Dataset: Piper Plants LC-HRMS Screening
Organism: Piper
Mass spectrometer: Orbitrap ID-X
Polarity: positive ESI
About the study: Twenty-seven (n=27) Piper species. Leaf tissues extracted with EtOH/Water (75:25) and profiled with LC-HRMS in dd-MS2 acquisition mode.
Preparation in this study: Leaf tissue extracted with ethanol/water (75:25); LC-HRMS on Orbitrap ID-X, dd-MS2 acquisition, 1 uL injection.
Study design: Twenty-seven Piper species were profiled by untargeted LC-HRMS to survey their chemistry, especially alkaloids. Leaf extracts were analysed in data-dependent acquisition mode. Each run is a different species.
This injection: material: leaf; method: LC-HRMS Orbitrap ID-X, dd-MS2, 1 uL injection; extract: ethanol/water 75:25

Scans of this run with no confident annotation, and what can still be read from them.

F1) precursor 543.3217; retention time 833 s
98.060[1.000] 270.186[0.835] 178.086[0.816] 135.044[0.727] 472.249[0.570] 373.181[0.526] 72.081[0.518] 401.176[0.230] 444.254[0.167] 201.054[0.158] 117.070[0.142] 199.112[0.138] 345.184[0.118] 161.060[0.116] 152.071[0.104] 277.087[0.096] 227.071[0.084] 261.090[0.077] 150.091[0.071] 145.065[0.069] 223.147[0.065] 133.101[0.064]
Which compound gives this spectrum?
Fragments with one fitting formula: 152.071 C8H10NO2+, 150.091 C9H12NO+, 133.101 C10H13+, 117.070 C9H9+, 98.060 C5H8NO+, 72.081 C4H10N+.

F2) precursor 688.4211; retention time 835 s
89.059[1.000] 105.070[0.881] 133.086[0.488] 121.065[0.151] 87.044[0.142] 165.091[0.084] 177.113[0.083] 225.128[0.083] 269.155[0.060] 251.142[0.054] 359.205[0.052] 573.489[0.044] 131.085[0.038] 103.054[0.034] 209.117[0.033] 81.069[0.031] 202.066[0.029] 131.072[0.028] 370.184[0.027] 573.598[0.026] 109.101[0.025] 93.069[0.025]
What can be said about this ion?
Fragments with one fitting formula: 133.086 C6H13O3+, 121.065 C8H9O+, 105.070 C8H9+, 89.059 C4H9O2+, 87.044 C4H7O2+. Possible markers: 133.086 (polyethylene glycol unit), 89.059 (polyethylene glycol unit).

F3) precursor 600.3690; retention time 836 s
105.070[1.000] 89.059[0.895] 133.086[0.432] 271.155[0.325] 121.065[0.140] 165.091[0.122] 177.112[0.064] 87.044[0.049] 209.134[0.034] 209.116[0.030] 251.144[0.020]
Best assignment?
Fragments with one fitting formula: 165.091 C10H13O2+, 133.086 C6H13O3+, 121.065 C8H9O+, 105.070 C8H9+, 89.059 C4H9O2+. Possible markers: 133.086 (polyethylene glycol unit), 89.059 (polyethylene glycol unit).

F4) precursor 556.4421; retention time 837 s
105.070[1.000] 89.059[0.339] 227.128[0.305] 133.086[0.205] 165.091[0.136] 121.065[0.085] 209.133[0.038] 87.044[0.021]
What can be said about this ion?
Likely Octaethylene glycol monododecyl ether, CCCCCCCCCCCCOCCOCCOCCOCCOCCOCCOCCOCCO or a close isomer (C28H58O9, [M+NH4]+). (p = 0.78).
Peaks:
m/z 89.059 C4H9O2+
m/z 105.070 C8H9+
m/z 121.065 C8H9O+
m/z 133.086 C6H13O3+
m/z 165.091 C10H13O2+
m/z 227.128 C12H19O4+
Possible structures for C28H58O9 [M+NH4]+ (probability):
Octaethylene glycol monododecyl ether, CCCCCCCCCCCCOCCOCCOCCOCCOCCOCCOCCOCCO 0.78
not listed 0.22

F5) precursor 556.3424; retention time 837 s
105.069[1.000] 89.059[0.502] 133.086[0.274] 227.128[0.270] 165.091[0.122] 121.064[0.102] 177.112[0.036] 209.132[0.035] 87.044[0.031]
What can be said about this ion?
Fragments with one fitting formula: 133.086 C6H13O3+, 121.064 C8H9O+, 105.069 C8H9+, 89.059 C4H9O2+. Possible markers: 133.086 (polyethylene glycol unit), 89.059 (polyethylene glycol unit).

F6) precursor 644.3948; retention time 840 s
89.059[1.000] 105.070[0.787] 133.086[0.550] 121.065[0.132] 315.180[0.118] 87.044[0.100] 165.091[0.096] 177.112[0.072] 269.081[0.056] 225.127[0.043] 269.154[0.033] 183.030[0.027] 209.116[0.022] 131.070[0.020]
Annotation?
Fragments with one fitting formula: 133.086 C6H13O3+, 121.065 C8H9O+, 105.070 C8H9+, 89.059 C4H9O2+, 87.044 C4H7O2+. Possible markers: 133.086 (polyethylene glycol unit), 89.059 (polyethylene glycol unit).

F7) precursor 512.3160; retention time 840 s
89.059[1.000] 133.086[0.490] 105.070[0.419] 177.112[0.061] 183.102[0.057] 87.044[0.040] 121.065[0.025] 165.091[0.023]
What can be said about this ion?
Fragments with one fitting formula: 133.086 C6H13O3+, 105.070 C8H9+, 89.059 C4H9O2+. Possible markers: 133.086 (polyethylene glycol unit), 89.059 (polyethylene glycol unit).

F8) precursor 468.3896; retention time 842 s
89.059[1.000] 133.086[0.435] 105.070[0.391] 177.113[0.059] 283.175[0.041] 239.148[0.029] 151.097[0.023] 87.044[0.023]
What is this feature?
Ion C24H54NO7+, likely [M+NH4]+ of C24H50O7; structure open. Class: Organooxygen compounds. (p = 0.86).
Peaks:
m/z 105.070 C8H9+
m/z 283.175 C12H27O7+ (C12H27N lost)
Possible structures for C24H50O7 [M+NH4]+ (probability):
Hexaethylene glycol monododecyl ether, CCCCCCCCCCCCOCCOCCOCCOCCOCCOCCO 0.09
CCCCCCCCCCC(C)OCCOCCOCCOCCOCCOCCO (in silico) 0.05
CCCCCCCC(CCCC)OCCOCCOCCOCCOCCOCCO 0.04
not listed 0.82

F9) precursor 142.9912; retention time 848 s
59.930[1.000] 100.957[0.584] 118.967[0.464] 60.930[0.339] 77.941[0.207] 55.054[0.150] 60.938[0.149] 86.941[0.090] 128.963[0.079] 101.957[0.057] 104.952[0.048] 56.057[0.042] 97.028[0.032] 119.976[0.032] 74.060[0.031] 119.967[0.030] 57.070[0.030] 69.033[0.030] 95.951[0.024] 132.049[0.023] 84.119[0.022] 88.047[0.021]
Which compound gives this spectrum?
Reads as inorganic or metal-containing ion. (p = 0.80)

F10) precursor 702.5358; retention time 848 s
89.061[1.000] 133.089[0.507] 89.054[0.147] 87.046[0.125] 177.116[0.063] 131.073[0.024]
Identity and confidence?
Tentative composition C35H76NO12+. Some main peaks are unassigned, so the spectrum may be mixed.

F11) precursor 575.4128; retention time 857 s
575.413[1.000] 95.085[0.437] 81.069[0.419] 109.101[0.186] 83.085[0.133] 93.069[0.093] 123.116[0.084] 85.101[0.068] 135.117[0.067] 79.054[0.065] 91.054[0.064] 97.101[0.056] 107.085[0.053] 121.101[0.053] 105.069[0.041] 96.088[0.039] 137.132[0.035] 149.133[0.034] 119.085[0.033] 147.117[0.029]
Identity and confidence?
Ion C29H60NaO9+, likely [M+Na]+ of C29H60O9; structure open. Another ion of the same compound would help confirm this. (p = 0.84).
Peaks:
m/z 79.054 C6H7+
m/z 81.069 C6H9+
m/z 83.085 C6H11+
m/z 85.101 C6H13+
m/z 91.054 C7H7+
m/z 93.069 C7H9+
m/z 95.085 C7H11+
m/z 97.101 C7H13+
m/z 105.069 C8H9+
m/z 107.085 C8H11+
m/z 109.101 C8H13+
m/z 119.085 C9H11+
m/z 121.101 C9H13+
m/z 123.116 C9H15+
m/z 135.117 C10H15+
m/z 137.132 C10H17+
m/z 147.117 C11H15+
m/z 149.133 C11H17+
m/z 575.413 C29H60NaO9+ precursor

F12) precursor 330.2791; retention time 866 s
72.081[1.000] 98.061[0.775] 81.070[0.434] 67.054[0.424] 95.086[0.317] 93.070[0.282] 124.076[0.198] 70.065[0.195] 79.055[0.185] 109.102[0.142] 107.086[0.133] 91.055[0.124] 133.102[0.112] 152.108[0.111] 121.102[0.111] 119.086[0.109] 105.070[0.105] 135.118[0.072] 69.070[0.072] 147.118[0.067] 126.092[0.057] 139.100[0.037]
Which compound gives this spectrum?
Tentatively the lipid FA 18:4 amide of pyrrolidine (C22H35NO, [M+H]+). (p = 0.64).
Peaks:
m/z 67.054 C5H7+
m/z 69.070 C5H9+
m/z 70.065 C4H8N+
m/z 72.081 C4H10N+
m/z 79.055 C6H7+
m/z 81.070 C6H9+
m/z 91.055 C7H7+
m/z 93.070 C7H9+
m/z 95.086 C7H11+
m/z 98.061 C5H8NO+
m/z 105.070 C8H9+
m/z 107.086 C8H11+
m/z 109.102 C8H13+
m/z 119.086 C9H11+
m/z 121.102 C9H13+
m/z 124.076 C7H10NO+

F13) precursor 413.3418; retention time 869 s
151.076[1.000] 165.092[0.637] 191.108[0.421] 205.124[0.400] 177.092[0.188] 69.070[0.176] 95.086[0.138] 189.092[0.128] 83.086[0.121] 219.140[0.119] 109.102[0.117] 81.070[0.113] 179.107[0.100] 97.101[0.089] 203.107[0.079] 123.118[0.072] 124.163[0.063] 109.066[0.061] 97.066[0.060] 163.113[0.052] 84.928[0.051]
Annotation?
Fragments with one fitting formula: 109.102 C8H13+, 97.101 C7H13+, 95.086 C7H11+, 83.086 C6H11+, 81.070 C6H9+, 69.070 C5H9+.

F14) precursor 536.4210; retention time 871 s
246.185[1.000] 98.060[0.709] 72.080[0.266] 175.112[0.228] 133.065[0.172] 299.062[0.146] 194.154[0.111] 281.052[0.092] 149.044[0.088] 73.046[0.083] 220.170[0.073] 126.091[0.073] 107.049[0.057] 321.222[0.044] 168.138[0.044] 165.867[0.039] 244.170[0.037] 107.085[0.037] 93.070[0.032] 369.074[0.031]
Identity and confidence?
Fragments with one fitting formula: 149.044 C5H9O5+, 126.091 C7H12NO+, 107.049 C7H7O+, 98.060 C5H8NO+, 72.080 C4H10N+. Candidate ion formulas, none certain: C34H54N3O2+ (74% of fragment height).

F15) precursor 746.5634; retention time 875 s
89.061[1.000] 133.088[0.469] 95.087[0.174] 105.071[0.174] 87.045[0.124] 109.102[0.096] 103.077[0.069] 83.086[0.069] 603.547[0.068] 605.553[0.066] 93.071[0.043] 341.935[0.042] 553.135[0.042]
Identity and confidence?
Tentative composition C37H80NO13+. A better scan would help confirm this.

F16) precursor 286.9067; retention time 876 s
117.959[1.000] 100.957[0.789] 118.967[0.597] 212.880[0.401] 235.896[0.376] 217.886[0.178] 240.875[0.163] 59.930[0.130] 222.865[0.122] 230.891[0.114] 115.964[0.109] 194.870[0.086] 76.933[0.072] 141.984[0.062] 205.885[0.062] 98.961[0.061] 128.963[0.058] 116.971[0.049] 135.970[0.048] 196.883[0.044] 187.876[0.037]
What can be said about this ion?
Reads as inorganic or metal-containing ion. (p = 0.80)

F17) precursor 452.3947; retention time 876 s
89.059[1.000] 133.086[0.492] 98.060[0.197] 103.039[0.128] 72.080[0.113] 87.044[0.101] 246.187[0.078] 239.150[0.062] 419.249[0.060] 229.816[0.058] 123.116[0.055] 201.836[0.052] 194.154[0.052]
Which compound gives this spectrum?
Ion C24H54NO6+, likely [M+NH4]+ of C24H50O6; structure open. (p = 0.77).
Peaks:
m/z 87.044 C4H7O2+
m/z 103.039 C4H7O3+
m/z 123.116 C9H15+
m/z 194.154 C12H20NO+
Possible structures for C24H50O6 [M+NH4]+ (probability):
CCCCCCCCCCCCCCOCCOCCOCCOCCOCCO 0.53
not listed 0.47

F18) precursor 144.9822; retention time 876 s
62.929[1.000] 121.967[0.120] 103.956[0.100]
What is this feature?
Reads as inorganic or metal-containing ion. (p = 0.80)

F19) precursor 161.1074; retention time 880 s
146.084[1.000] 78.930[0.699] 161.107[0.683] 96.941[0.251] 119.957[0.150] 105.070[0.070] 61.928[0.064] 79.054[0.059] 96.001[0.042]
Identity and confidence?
Ion C10H13N2+, likely [M+H]+ of C10H12N2; structure open.

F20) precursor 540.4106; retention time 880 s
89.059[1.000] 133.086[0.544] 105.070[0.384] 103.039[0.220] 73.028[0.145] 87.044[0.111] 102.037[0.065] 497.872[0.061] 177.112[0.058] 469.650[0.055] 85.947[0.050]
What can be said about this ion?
Ion C27H58NO9+, likely [M+NH4]+ of C27H54O9; structure open. (p = 0.72).
Peaks:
m/z 73.028 C3H5O2+
m/z 87.044 C4H7O2+
m/z 89.059 C4H9O2+
m/z 103.039 C4H7O3+
m/z 105.070 C8H9+
m/z 133.086 C6H13O3+
m/z 177.112 C8H17O4+
Possible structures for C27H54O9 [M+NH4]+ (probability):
CCCCCCCCCCCCC(=O)OCCOCCOCCOCCOCCOCCOCCO (in silico) 0.13
not listed 0.87

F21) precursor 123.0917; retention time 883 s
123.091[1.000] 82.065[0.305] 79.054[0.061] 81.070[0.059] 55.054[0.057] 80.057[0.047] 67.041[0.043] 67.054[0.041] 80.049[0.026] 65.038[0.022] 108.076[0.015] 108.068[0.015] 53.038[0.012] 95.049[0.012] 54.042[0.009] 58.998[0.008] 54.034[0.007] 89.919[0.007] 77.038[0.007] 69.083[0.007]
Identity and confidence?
Candidate ion formulas, none certain: C7H11N2+ (75% of fragment height). The first would be C7H10N2 as [M+H]+. Under C7H11N2+: fragment formulas: 82.065 C5H8N+, 81.070 C6H9+, 80.049 C5H6N+, 79.054 C6H7+, 67.054 C5H7+, 65.038 C5H5+, 55.054 C4H7+, 53.038 C4H5+. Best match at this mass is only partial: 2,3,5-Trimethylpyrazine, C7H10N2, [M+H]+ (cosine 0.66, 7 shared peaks).

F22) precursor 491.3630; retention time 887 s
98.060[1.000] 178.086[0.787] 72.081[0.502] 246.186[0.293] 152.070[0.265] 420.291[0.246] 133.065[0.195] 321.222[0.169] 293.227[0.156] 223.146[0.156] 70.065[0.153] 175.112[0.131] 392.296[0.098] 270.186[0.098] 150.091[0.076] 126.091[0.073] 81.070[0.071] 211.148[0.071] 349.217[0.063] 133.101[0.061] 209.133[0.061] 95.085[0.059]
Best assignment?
Tentative composition C32H47N2O2+. A better scan would help confirm this. (p = 0.71).
Peaks:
m/z 70.065 C4H8N+
m/z 72.081 C4H10N+
m/z 81.070 C6H9+
m/z 95.085 C7H11+
m/z 98.060 C5H8NO+
m/z 126.091 C7H12NO+
m/z 133.065 C9H9O+
m/z 133.101 C10H13+
m/z 150.091 C9H12NO+
m/z 152.070 C8H10NO2+
m/z 175.112 C12H15O+
m/z 178.086 C10H12NO2+
m/z 209.133 C16H17+
m/z 211.148 C16H19+
m/z 246.186 C16H24NO+
m/z 321.222 C23H29O+ (C9H18N2O lost)
m/z 349.217 C24H29O2+ (C8H18N2 lost)
